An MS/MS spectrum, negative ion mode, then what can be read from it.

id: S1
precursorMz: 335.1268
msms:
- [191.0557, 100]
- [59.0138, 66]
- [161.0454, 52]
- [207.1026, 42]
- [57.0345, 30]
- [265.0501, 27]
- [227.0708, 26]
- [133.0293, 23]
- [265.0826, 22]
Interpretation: Fragments with one fitting formula: 59.0138 C2H3O2-, 57.0345 C3H5O-. Collision energy 27.5.

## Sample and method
Organism listed for the study: Gardenia jasminoides
Mass spectrometer: Q Exactive
Data set: Reference metabolome of Gardenia jasminoides, several tissues, redundant spectra removed
